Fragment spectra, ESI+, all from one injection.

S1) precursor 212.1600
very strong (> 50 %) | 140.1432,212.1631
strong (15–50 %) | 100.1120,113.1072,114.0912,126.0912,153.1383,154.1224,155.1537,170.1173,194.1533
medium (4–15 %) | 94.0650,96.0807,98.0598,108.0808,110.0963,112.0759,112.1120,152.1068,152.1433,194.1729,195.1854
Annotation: No confident formula. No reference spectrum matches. Retention time: 86.1 min.

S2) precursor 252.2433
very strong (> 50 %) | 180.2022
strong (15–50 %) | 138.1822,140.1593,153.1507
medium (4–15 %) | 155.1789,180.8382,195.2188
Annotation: Composition C15H30N3+; not identified further. This scan alone may not settle the call. Much of the strong signal is not assigned to this ion. Retention time: 86.1 min.

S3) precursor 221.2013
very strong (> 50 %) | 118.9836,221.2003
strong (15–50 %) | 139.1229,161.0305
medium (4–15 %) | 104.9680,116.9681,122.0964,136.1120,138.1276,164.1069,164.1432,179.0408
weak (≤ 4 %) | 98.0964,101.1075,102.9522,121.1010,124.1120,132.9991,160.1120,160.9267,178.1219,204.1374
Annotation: Small ions: 164.1432 C11H18N+, 139.1229 C8H15N2+, 138.1276 C9H16N+, 136.1120 C9H14N+, 122.0964 C8H12N+. No confident formula. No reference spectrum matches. Retention time: 86.2 min.

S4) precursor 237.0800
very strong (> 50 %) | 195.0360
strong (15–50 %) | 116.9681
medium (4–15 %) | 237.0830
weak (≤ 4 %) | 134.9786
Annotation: Likely calcium adduct ion: CaC8H21O3S+. Retention time: 86.4 min.

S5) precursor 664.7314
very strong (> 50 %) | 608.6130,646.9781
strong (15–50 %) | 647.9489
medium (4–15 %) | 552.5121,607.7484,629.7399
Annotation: Likely inorganic or metal-containing ion. This scan alone may not settle the call. Retention time: 86.4 min.

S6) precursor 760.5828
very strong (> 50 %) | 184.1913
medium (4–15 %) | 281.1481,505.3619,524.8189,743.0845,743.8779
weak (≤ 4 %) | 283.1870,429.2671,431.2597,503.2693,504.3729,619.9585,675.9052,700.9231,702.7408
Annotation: Composition C42H83NO8P+; not identified further. Much of the strong signal is not assigned to this ion. Retention time: 86.4 min.

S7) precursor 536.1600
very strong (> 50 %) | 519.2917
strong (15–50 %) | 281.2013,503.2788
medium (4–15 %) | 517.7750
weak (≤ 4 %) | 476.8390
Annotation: Likely siloxane background ion. This scan alone may not settle the call. Retention time: 86.5 min.

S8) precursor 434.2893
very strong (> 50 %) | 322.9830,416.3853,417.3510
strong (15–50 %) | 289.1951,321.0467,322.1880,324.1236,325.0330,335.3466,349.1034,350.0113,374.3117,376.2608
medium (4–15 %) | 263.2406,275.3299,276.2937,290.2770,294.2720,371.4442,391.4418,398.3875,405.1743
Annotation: Ion formula probably C25H40NO5+. This scan alone may not settle the call. Much of the strong signal is not assigned to this ion. Retention time: 86.6 min.

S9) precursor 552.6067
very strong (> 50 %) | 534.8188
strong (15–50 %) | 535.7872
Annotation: Ion formula probably C37H78NO+. This scan alone may not settle the call. Retention time: 86.6 min.

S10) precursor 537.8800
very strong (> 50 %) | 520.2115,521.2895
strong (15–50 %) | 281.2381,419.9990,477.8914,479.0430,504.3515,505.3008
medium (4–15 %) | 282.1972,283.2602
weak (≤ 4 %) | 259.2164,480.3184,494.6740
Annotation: Likely inorganic or metal-containing ion. This scan alone may not settle the call. Retention time: 86.6 min.

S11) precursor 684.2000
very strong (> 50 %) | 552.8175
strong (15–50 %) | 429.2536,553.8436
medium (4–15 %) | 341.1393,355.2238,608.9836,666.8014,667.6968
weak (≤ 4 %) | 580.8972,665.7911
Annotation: Likely siloxane background ion. This scan alone may not settle the call. Retention time: 86.7 min.

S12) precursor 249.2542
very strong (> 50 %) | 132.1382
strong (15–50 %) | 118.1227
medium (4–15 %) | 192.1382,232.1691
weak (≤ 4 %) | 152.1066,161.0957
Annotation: Small ions: 132.1382 C7H18NO+, 118.1227 C6H16NO+. No confident formula. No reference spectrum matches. Retention time: 86.7 min.

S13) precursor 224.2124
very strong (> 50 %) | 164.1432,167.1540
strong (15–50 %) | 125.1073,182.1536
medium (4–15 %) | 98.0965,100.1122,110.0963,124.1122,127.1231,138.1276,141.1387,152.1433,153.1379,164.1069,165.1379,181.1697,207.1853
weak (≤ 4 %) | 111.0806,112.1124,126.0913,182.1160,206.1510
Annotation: Neutral losses: NH3 to 207.1853. Fragments: 207.1853 C13H23N2+, 181.1697 C11H21N2+, 167.1540 C10H19N2+, 164.1432 C11H18N+, 138.1276 C9H16N+, 125.1073 C7H13N2+. Ion C13H26N3+, likely [M+H]+ of C13H25N3; structure open. Retention time: 86.8 min.
Candidates for C13H25N3 [M+H]+, with the chance of each: CC(C)C1N2CC3(C)CN1CC(C)(C2)C3N (0.11) | something else (0.89)

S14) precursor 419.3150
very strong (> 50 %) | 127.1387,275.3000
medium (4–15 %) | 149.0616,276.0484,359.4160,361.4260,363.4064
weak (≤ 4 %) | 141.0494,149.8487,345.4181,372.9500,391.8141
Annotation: Ion formula probably C26H43O4+. This scan alone may not settle the call. Much of the strong signal is not assigned to this ion. Retention time: 86.9 min.

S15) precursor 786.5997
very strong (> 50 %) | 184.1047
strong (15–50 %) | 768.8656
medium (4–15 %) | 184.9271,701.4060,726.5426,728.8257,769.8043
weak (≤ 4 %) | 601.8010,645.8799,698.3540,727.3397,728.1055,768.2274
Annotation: Ion formula probably C44H85NO8P+. This scan alone may not settle the call. Much of the strong signal is not assigned to this ion. Retention time: 86.9 min.

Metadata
Source: Homo sapiens
Instrument: LTQ Orbitrap Velos
Preparation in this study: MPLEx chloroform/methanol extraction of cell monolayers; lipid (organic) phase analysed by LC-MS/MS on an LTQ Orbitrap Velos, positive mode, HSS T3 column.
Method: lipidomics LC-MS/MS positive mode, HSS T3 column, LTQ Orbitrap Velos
Time: 12 h
Treatment: mock infection
Material: primary human airway epithelial cells
Project: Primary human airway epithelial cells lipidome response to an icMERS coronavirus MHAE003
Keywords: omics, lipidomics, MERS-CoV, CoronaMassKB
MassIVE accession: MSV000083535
